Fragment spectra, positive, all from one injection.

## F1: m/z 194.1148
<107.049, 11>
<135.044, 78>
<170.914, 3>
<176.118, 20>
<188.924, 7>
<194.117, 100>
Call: Tentative composition C11H16NO2+. Estimated probability 0.89. RT = 0.5 min.
Peak formulas, by exact mass: 107.049 C7H7O+ (loss of C4H9NO) | 135.044 C8H7O2+ (loss of C3H9N) | 194.117 C11H16NO2+ precursor

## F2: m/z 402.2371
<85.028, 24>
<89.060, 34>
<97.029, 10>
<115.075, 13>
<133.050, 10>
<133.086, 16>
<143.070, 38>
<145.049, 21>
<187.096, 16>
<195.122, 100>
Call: Small ions: 143.070 C7H11O3+, 133.086 C6H13O3+, 115.075 C6H11O2+, 97.029 C5H5O2+, 89.060 C4H9O2+, 85.028 C4H5O2+. Tentative formulas, best first: C18H38NNaO5P+ 0.25. RT = 0.6 min

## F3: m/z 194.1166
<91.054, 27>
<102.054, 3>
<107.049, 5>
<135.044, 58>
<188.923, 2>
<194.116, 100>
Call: Neutral losses: C3H9N to 135.044. Small ions: 107.049 C7H7O+, 102.054 C4H8NO2+, 91.054 C7H7+. Tentative formulas, best first: C11H16NO2+ 0.34. RT = 0.7 min

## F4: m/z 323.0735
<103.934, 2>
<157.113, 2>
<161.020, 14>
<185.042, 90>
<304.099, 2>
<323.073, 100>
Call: Ion C13H16NaO8+, likely [M+Na]+ of C13H16O8; structure open. Estimated probability 0.74. RT = 0.8 min.
Candidates for C13H16O8 [M+Na]+, with the chance of each: 1-(4-Hydroxybenzoyl)glucose, O=C(OC1OC(CO)C(O)C(O)C1O)c1ccc(O)cc1: 6% | Benzoic acid + 1O, O-Hex, O=C(O)c1ccccc1OC1OC(CO)C(O)C(O)C1O: 5% | O=C(O)c1cccc(OC2OC(CO)C(O)C(O)C2O)c1: 4% | glucosyl salicylate, O=C(OC1OC(CO)C(O)C(O)C1O)c1ccccc1O: 3% | other: 82%
Peak formulas, by exact mass: 161.020 C7H6NaO3+ (loss of C6H10O5) | 185.042 C6H10NaO5+ (loss of C7H6O3) | 323.073 C13H16NaO8+ precursor

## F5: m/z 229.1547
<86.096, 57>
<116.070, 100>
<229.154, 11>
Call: [M+H]+ of C11H20N2O3; a weak lead is H-Ile-Pro-OH, CCC(C)C(N)C(=O)N1CCCC1C(=O)O or something close to it. Likely class: Carboxylic acids and derivatives. Estimated probability 0.53. RT = 0.9 min.
Candidates for C11H20N2O3 [M+H]+, with the chance of each: H-Ile-Pro-OH, CCC(C)C(N)C(=O)N1CCCC1C(=O)O: 39% | Leucylproline, CC(C)CC(N)C(=O)N1CCCC1C(=O)O: 25% | other: 36%
Peak formulas, by exact mass: 86.096 C5H12N+ (loss of C6H9NO3) | 116.070 C5H10NO2+ (loss of C6H11NO) | 229.154 C11H21N2O3+ precursor

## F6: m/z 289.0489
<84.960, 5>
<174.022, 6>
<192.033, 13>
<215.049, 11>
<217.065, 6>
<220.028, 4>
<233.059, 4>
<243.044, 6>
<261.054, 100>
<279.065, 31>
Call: Neutral losses: CO to 261.054, C2H2O3 to 215.049. RT = 1.0 min

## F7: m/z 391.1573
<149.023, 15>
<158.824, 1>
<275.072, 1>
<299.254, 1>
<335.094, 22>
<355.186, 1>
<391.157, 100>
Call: Ion C15H28NaO10+, likely [M+Na]+ of C15H28O10; structure open. This ion alone may not settle the call. Estimated probability 0.81. RT = 1.1 min.
Peak formulas, by exact mass: 149.023 C8H5O3+ | 335.094 C11H20NaO10+ (loss of C4H8) | 391.157 C15H28NaO10+ precursor

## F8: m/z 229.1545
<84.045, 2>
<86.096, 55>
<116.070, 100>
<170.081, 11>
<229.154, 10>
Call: [M+H]+ of C11H20N2O3; a weak lead is H-Ile-Pro-OH, CCC(C)C(N)C(=O)N1CCCC1C(=O)O or something close to it. Likely class: Carboxylic acids and derivatives. Estimated probability 0.51. RT = 1.2 min.
Candidates for C11H20N2O3 [M+H]+, with the chance of each: H-Ile-Pro-OH, CCC(C)C(N)C(=O)N1CCCC1C(=O)O: 18% | Leucylproline, CC(C)CC(N)C(=O)N1CCCC1C(=O)O: 14% | other: 68%
Peak formulas, by exact mass: 86.096 C5H12N+ (loss of C6H9NO3) | 116.070 C5H10NO2+ (loss of C6H11NO) | 170.081 C8H12NO3+ (loss of C3H9N) | 229.154 C11H21N2O3+ precursor

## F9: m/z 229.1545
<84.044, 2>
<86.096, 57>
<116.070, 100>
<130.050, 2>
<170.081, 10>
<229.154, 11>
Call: [M+H]+ of C11H20N2O3; a weak lead is H-Ile-Pro-OH, CCC(C)C(N)C(=O)N1CCCC1C(=O)O or something close to it. Likely class: Carboxylic acids and derivatives. Estimated probability 0.51. RT = 1.3 min.
Candidates for C11H20N2O3 [M+H]+, with the chance of each: H-Ile-Pro-OH, CCC(C)C(N)C(=O)N1CCCC1C(=O)O: 18% | Leucylproline, CC(C)CC(N)C(=O)N1CCCC1C(=O)O: 14% | other: 68%
Peak formulas, by exact mass: 86.096 C5H12N+ (loss of C6H9NO3) | 116.070 C5H10NO2+ (loss of C6H11NO) | 170.081 C8H12NO3+ (loss of C3H9N) | 229.154 C11H21N2O3+ precursor

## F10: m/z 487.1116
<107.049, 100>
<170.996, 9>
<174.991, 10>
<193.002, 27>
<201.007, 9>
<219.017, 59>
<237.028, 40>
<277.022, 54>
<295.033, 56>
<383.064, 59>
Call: Small ions: 107.049 C7H7O+. Tentative formulas, best first: C18H23N4O10S+ 0.15. RT = 1.5 min

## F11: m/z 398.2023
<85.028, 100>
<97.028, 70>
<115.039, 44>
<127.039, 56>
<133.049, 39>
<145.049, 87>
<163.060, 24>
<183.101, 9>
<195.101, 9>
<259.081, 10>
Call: [M+NH4]+ of C16H28O10; a weak lead is C=C(C)CCOC1OC(COC2OCC(O)C(O)C2O)C(O)C(O)C1O or something close to it. Likely class: Fatty Acyls. Estimated probability 0.52. RT = 1.7 min.
Candidates for C16H28O10 [M+NH4]+, with the chance of each: C=C(C)CCOC1OC(COC2OCC(O)C(O)C2O)C(O)C(O)C1O: 8% | C=C(C)CCOC1OC(COC2OC(CO)C(O)C2O)C(O)C(O)C1O: 5% | CCC=CCOC1OC(COC2OCC(O)C(O)C2O)C(O)C(O)C1O: 5% | other: 82%
Peak formulas, by exact mass: 85.028 C4H5O2+ | 97.028 C5H5O2+ | 115.039 C5H7O3+ | 127.039 C6H7O3+ | 133.049 C5H9O4+ | 145.049 C6H9O4+ | 163.060 C6H11O5+ | 183.101 C10H15O3+ | 195.101 C11H15O3+

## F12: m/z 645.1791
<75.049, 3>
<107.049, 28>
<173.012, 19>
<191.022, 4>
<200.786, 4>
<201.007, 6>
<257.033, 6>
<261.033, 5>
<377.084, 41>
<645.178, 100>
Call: Tentative composition C29H34NaO15+. Estimated probability 0.60. RT = 2.1 min.
Peak formulas, by exact mass: 107.049 C7H7O+ | 377.084 C16H18NaO9+ | 645.178 C29H34NaO15+ precursor

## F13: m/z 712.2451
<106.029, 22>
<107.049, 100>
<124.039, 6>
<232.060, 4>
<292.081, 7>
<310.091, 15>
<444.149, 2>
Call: Tentative composition C30H43NNaO17+. This ion alone may not settle the call. Estimated probability 0.59. RT = 2.4 min.
Peak formulas, by exact mass: 106.029 C6H4NO+ | 107.049 C7H7O+ | 124.039 C6H6NO2+ | 232.060 C12H10NO4+ | 292.081 C14H14NO6+ | 310.091 C14H16NO7+

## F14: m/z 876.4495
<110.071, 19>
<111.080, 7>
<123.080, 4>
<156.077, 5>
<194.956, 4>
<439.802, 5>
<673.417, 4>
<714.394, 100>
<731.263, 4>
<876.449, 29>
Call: Neutral losses: C6H10O5 to 714.394. Small ions: 111.080 C7H11O+, 110.071 C5H8N3+. RT = 2.6 min

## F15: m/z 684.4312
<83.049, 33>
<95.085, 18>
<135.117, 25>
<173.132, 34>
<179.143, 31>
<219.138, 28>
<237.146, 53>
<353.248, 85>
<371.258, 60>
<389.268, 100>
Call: Ion C36H62NO11+, likely [M+NH4]+ of C36H58O11; structure open. Estimated probability 0.86. RT = 2.7 min.
Peak formulas, by exact mass: 83.049 C5H7O+ | 95.085 C7H11+ | 135.117 C10H15+ | 173.132 C13H17+ | 179.143 C12H19O+ | 219.138 C14H19O2+ | 353.248 C24H33O2+ | 371.258 C24H35O3+ | 389.268 C24H37O4+

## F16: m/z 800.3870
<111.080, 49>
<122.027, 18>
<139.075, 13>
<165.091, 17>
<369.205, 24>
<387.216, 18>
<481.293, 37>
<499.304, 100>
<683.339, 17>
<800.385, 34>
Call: Ion C39H62NO14S+, likely [M+H]+ of C39H61NO14S; structure open. Estimated probability 0.74. RT = 2.8 min.
Candidates for C39H61NO14S [M+H]+, with the chance of each: CC1(C)C(=O)C(OC2OC(CO)C(O)C(O)C2O)CC2C1=CCC1C2(C)C(=O)CC2(C)C(C(C)(O)C(=O)CC(SCC(N)C(=O)O)C(C)(C)O)C(O)CC12C (in silico): 14% | other: 86%
Peak formulas, by exact mass: 111.080 C7H11O+ | 122.027 C3H8NO2S+ | 139.075 C8H11O2+ | 165.091 C10H13O2+ | 369.205 C23H29O4+ | 387.216 C23H31O5+ | 481.293 C30H41O5+ | 499.304 C30H43O6+ | 683.339 C38H51O11+ (loss of CH11NO3S) | 800.385 C39H62NO14S+ precursor

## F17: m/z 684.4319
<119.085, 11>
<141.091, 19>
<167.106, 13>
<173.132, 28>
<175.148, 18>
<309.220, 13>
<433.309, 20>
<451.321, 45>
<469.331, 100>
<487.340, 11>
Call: Ion C36H62NO11+, likely [M+NH4]+ of C36H58O11; structure open. Some main peaks are unassigned, so the spectrum may be mixed. RT = 2.9 min

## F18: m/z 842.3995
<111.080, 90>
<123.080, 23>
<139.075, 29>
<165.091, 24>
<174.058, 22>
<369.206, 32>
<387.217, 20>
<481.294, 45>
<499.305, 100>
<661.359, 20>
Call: Tentative composition C41H64NO15S+. Estimated probability 0.69. RT = 3.0 min.
Peak formulas, by exact mass: 111.080 C7H11O+ | 123.080 C8H11O+ | 139.075 C8H11O2+ | 165.091 C10H13O2+ | 174.058 C7H12NO2S+ | 369.206 C23H29O4+ | 387.217 C23H31O5+ | 481.294 C30H41O5+ | 499.305 C30H43O6+

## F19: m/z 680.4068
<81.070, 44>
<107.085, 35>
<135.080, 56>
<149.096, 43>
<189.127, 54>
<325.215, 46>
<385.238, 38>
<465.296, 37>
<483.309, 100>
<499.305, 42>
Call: Small ions: 149.096 C10H13O+, 135.080 C9H11O+, 107.085 C8H11+, 81.070 C6H9+. RT = 3.0 min

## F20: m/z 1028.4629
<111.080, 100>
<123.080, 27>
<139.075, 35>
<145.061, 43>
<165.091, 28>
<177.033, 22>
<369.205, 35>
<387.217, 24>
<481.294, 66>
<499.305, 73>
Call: Ion C48H74N3O19S+, likely [M+H]+ of C48H73N3O19S; structure open. Likely class: Steroids and steroid derivatives. Estimated probability 0.73. RT = 3.0 min.
Peak formulas, by exact mass: 111.080 C7H11O+ | 123.080 C8H11O+ | 139.075 C8H11O2+ | 145.061 C5H9N2O3+ | 165.091 C10H13O2+

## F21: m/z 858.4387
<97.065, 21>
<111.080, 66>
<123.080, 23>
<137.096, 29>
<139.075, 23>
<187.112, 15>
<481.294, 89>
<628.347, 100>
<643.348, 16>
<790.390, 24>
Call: Small ions: 137.096 C9H13O+, 123.080 C8H11O+, 111.080 C7H11O+, 97.065 C6H9O+. RT = 3.1 min

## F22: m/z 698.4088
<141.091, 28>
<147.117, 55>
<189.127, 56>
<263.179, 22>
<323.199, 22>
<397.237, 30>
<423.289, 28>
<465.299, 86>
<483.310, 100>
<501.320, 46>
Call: The ion is C36H60NO12+. Estimated probability 0.99. RT = 3.3 min.
Peak formulas, by exact mass: 141.091 C8H13O2+ | 147.117 C11H15+ | 189.127 C13H17O+ | 263.179 C20H23+ | 323.199 C22H27O2+ | 501.320 C30H45O6+ (loss of C6H15NO6)

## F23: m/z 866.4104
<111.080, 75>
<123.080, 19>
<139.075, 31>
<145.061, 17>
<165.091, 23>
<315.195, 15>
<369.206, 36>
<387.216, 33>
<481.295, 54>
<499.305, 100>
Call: Tentative composition C42H64N3O14S+. Estimated probability 0.61. RT = 3.4 min.
Candidates for C42H63N3O14S [M+H]+, with the chance of each: CC(=O)OC(C)(C)C(CC(=O)C(C)(O)C1C(O)CC2(C)C3CC=C4C(CC(O)C(=O)C4(C)C)C3(C)C(=O)CC12C)SCC(NC(=O)CCC(N)C(=O)O)C(=O)NCC(=O)O (in silico): 15% | other: 85%
Peak formulas, by exact mass: 111.080 C7H11O+ | 123.080 C8H11O+ | 139.075 C8H11O2+ | 145.061 C5H9N2O3+ | 165.091 C10H13O2+ | 315.195 C20H27O3+

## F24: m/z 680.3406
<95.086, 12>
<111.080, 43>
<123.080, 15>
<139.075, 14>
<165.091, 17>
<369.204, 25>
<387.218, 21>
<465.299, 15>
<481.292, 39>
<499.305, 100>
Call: Small ions: 165.091 C10H13O2+, 123.080 C8H11O+, 111.080 C7H11O+, 95.086 C7H11+. RT = 3.4 min

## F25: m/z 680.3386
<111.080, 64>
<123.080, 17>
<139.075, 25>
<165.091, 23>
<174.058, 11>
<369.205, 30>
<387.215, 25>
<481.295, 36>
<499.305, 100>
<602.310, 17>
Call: Small ions: 123.080 C8H11O+, 111.080 C7H11O+. Tentative formulas, best first: C31H55NO13P+ 0.11. RT = 3.4 min

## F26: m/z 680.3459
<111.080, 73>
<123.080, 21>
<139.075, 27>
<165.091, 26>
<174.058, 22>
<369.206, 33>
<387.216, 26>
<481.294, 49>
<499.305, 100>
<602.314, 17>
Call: Small ions: 123.080 C8H11O+, 111.080 C7H11O+. Tentative formulas, best first: C35H54NO10S+ 0.11. RT = 3.4 min

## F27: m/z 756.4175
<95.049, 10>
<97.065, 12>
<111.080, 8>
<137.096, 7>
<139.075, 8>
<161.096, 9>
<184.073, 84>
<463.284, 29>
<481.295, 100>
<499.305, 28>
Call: Small ions: 137.096 C9H13O+, 111.080 C7H11O+, 97.065 C6H9O+, 95.049 C6H7O+. RT = 3.4 min

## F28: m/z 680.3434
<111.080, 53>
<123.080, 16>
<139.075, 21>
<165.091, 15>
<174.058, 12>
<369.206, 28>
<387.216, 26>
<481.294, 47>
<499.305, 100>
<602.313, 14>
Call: Tentative composition C35H54NO10S+. This ion alone may not settle the call. Estimated probability 0.67. RT = 3.5 min.
Peak formulas, by exact mass: 111.080 C7H11O+ | 123.080 C8H11O+ | 139.075 C8H11O2+ | 165.091 C10H13O2+ | 174.058 C7H12NO2S+ | 369.206 C23H29O4+ | 387.216 C23H31O5+ | 499.305 C30H43O6+ (loss of C5H11NO4S) | 602.313 C33H48NO7S+ (loss of C2H6O3)

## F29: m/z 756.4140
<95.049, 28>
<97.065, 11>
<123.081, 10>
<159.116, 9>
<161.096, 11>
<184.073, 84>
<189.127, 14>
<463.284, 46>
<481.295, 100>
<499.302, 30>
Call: Small ions: 123.081 C8H11O+, 97.065 C6H9O+, 95.049 C6H7O+. RT = 3.5 min

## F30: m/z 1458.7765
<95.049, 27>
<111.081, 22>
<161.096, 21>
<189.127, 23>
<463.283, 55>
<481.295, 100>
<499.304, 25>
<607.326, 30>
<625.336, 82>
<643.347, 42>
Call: [2M+NH4]+ of C38H56O13; a weak lead is Cucurbitacin B 2-O-beta-D-glucoside, CC(=O)OC(C)(C)C=CC(=O)C(C)(O)C1C(O)CC2(C)C3CC=C4C(CC(OC5OC(CO)C(O)C(O)C5O)C(=O)C4(C)C)C3(C)C(=O)CC12C or something close to it. Likely class: Steroids and steroid derivatives. This ion alone may not settle the call. Estimated probability 0.56. RT = 3.5 min.
Peak formulas, by exact mass: 95.049 C6H7O+ | 111.081 C7H11O+ | 161.096 C11H13O+ | 189.127 C13H17O+ | 463.283 C30H39O4+ | 481.295 C30H41O5+ | 499.304 C30H43O6+

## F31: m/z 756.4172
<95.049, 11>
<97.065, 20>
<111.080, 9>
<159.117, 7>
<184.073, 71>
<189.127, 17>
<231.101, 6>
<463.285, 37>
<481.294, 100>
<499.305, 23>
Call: Small ions: 159.117 C12H15+, 111.080 C7H11O+, 97.065 C6H9O+, 95.049 C6H7O+. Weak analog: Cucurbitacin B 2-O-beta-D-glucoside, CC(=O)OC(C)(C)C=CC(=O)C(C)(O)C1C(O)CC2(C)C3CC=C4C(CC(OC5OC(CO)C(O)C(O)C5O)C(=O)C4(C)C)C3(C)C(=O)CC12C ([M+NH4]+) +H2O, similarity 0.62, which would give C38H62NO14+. RT = 3.5 min

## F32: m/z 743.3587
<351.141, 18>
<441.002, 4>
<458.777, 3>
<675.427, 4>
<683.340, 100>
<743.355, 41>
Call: Tentative composition C38H56NaO13+. Estimated probability 0.51. RT = 3.6 min.
Candidates for C38H56O13 [M+Na]+, with the chance of each: Cucurbitacin B 2-O-beta-D-glucoside, CC(=O)OC(C)(C)C=CC(=O)C(C)(O)C1C(O)CC2(C)C3CC=C4C(CC(OC5OC(CO)C(O)C(O)C5O)C(=O)C4(C)C)C3(C)C(=O)CC12C: 15% | other: 85%
Peak formulas, by exact mass: 351.141 C16H24NaO7+ | 683.340 C36H52NaO11+ (loss of C2H4O2) | 743.355 C38H56NaO13+ precursor

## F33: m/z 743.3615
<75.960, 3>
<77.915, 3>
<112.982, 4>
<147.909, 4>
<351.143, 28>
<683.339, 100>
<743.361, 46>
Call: Likely Cucurbitacin B 2-O-beta-D-glucoside, CC(=O)OC(C)(C)C=CC(=O)C(C)(O)C1C(O)CC2(C)C3CC=C4C(CC(OC5OC(CO)C(O)C(O)C5O)C(=O)C4(C)C)C3(C)C(=O)CC12C or a close isomer (C38H56O13, [M+Na]+). Likely class: Steroids and steroid derivatives. Estimated probability 0.78. RT = 3.6 min.
Candidates for C38H56O13 [M+Na]+, with the chance of each: Cucurbitacin B 2-O-beta-D-glucoside, CC(=O)OC(C)(C)C=CC(=O)C(C)(O)C1C(O)CC2(C)C3CC=C4C(CC(OC5OC(CO)C(O)C(O)C5O)C(=O)C4(C)C)C3(C)C(=O)CC12C: 15% | CC(=O)OC1CC2(C)C3CC=C4C(CC(OC5OC(CO)C(O)C(O)C5O)C(=O)C4(C)C)C3(C)C(=O)CC2(C)C1C(C)(O)C(=O)C=CC(C)(C)O (in silico): 3% | CC(=O)OC(C)(C)C=CC(=O)C(C)(O)C1C(OC2OC(CO)C(O)C(O)C2O)CC2(C)C3CC=C4C(CC(O)C(=O)C4(C)C)C3(C)C(=O)CC12C: 3% | other: 79%
Peak formulas, by exact mass: 683.339 C36H52NaO11+ (loss of C2H4O2) | 743.361 C38H56NaO13+ precursor

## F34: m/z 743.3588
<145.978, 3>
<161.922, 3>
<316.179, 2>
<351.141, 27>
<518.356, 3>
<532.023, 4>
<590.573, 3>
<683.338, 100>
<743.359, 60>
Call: Ion C38H56NaO13+, likely [M+Na]+ of C38H56O13; structure open. Likely class: Steroids and steroid derivatives. Estimated probability 0.73. RT = 3.6 min.
Candidates for C38H56O13 [M+Na]+, with the chance of each: Cucurbitacin B 2-O-beta-D-glucoside, CC(=O)OC(C)(C)C=CC(=O)C(C)(O)C1C(O)CC2(C)C3CC=C4C(CC(OC5OC(CO)C(O)C(O)C5O)C(=O)C4(C)C)C3(C)C(=O)CC12C: 17% | CC(=O)OC1CC2(C)C3CC=C4C(CC(OC5OC(CO)C(O)C(O)C5O)C(=O)C4(C)C)C3(C)C(=O)CC2(C)C1C(C)(O)C(=O)C=CC(C)(C)O (in silico): 4% | CC(=O)OC(C)(C)CCC(=O)C(C)(O)C1C(OC2OC(CO)C(O)C(O)C2O)CC2(C)C3CC=C4C(C=C(O)C(=O)C4(C)C)C3(C)C(=O)CC12C: 3% | other: 76%
Peak formulas, by exact mass: 351.141 C16H24NaO7+ | 683.338 C36H52NaO11+ (loss of C2H4O2) | 743.359 C38H56NaO13+ precursor

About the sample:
Source: Cucumis melo and Bacillus subtilis
MS platform: Q Exactive
Preparation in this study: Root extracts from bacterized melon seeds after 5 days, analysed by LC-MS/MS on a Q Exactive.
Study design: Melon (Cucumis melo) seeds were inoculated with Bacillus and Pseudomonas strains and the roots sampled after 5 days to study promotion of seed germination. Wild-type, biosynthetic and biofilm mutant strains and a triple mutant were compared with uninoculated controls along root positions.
Time: 5 days
Genotype: bslA knockout
Setting: root position: extremo
Material: seed root
Project: Bacterized roots 3
Tags: bacterial interactions
